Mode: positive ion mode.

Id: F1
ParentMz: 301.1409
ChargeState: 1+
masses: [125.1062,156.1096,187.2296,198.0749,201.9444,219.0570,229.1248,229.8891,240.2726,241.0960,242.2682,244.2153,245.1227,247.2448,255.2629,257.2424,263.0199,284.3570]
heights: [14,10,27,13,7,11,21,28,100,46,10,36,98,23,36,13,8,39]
The ion is C16H22NaO4+. Another ion of the same compound would help confirm this. Some main peaks are unassigned, so the spectrum may be mixed. Eluted at 604 s.

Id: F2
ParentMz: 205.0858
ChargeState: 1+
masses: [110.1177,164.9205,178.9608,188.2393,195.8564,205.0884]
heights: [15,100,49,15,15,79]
Reads as inorganic or metal-containing ion. This scan alone may not settle the call. Eluted at 559 s.

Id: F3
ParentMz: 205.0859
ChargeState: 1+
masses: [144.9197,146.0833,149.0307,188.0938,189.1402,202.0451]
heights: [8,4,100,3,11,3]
Reads as inorganic or metal-containing ion. This scan alone may not settle the call. Eluted at 592 s.

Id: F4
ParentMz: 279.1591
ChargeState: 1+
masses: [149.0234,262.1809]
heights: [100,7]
Likely formula C16H22O4 ([M+H]+, ion C16H23O4+). Eluted at 565 s.
Candidates for C16H22O4 [M+H]+, with the chance of each: Dibutyl phthalate, CCCCOC(=O)c1ccccc1C(=O)OCCCC: 0.30; Diisobutyl phthalate, CC(C)COC(=O)c1ccccc1C(=O)OCC(C)C: 0.11; MEHP, CCCCC(CC)COC(=O)c1ccccc1C(=O)O: 0.07; Octyl hydrogen phthalate, CCCCCCCCOC(=O)c1ccccc1C(=O)O: 0.05; not listed: 0.47

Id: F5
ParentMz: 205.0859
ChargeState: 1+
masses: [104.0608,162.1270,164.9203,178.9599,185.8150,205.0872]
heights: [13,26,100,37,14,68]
Reads as inorganic or metal-containing ion. This scan alone may not settle the call. Eluted at 542 s.

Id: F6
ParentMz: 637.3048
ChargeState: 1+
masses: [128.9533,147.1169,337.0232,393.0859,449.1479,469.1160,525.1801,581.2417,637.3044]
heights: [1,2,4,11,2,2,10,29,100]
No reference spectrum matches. No formula scored well. Losses from the precursor: C4H8 to 581.2417. Low-mass fragments fit 147.1169 C11H15+. Eluted at 584 s.

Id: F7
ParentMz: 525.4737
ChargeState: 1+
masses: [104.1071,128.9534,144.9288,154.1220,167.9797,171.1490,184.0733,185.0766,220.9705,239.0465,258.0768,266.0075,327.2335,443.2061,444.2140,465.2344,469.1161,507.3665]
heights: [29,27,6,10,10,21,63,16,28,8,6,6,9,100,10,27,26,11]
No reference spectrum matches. No formula scored well. Low-mass fragments fit 171.1490 C9H19N2O+, 104.1071 C5H14NO+. Often a marker: 104.1071 (choline); isomers are possible. Eluted at 568 s.

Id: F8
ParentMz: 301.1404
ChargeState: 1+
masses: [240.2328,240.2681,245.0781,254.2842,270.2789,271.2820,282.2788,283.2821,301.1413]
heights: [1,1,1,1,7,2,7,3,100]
The ion is C16H22NaO4+. This scan alone may not settle the call. Eluted at 547 s.

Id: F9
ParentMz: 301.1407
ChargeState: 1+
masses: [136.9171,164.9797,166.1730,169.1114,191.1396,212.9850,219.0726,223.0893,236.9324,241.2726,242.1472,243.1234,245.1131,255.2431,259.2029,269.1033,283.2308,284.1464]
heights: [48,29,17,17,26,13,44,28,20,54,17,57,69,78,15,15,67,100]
The ion is C16H22NaO4+. Another ion of the same compound would help confirm this. Eluted at 563 s.

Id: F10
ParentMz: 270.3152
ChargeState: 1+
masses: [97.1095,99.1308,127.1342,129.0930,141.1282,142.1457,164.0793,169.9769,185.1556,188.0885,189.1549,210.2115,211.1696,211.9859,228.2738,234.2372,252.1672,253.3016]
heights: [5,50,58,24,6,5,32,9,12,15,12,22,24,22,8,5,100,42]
Best ion formula, uncertain: C18H40N+. Some main peaks are unassigned, so the spectrum may be mixed. Eluted at 558 s.

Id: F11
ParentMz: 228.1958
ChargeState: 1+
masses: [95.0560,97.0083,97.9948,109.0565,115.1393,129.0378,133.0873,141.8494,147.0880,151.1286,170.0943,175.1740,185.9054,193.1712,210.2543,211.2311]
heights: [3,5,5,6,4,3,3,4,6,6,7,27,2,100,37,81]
Best ion formula, uncertain: C13H26NO2+. This scan alone may not settle the call. Some main peaks are unassigned, so the spectrum may be mixed. Eluted at 601 s.

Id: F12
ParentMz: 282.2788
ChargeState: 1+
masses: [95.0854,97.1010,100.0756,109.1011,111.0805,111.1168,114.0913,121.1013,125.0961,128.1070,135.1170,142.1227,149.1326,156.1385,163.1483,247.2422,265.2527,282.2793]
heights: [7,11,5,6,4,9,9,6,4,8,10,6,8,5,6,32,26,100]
A weak lead: FA 18:1 amide, C18H35NO, [M+H]+. Eluted at 582 s.

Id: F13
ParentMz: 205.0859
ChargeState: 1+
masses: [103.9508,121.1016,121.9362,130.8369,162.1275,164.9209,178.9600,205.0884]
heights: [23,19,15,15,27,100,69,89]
Reads as inorganic or metal-containing ion. This scan alone may not settle the call. Eluted at 615 s.

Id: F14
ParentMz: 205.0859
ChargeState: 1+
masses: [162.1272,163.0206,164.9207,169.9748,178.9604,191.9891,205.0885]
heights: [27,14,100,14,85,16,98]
Reads as inorganic or metal-containing ion. Eluted at 591 s.

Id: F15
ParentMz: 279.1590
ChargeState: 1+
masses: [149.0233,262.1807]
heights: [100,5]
Likely formula C16H22O4 ([M+H]+, ion C16H23O4+). Eluted at 540 s.
Candidates for C16H22O4 [M+H]+, with the chance of each: Dibutyl phthalate, CCCCOC(=O)c1ccccc1C(=O)OCCCC: 0.27; Diisobutyl phthalate, CC(C)COC(=O)c1ccccc1C(=O)OCC(C)C: 0.05; Octyl hydrogen phthalate, CCCCCCCCOC(=O)c1ccccc1C(=O)O: 0.04; not listed: 0.64

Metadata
Organism: Homo sapiens
Mass spectrometer: LTQ Orbitrap Velos
Strain: Huh7 cell line
Method: positive ion mode lipidomics, LC-MS/MS
Material: cultured cells (lipid extract)
Treatment: Zika virus infection
Time: 24 h post infection
Dataset: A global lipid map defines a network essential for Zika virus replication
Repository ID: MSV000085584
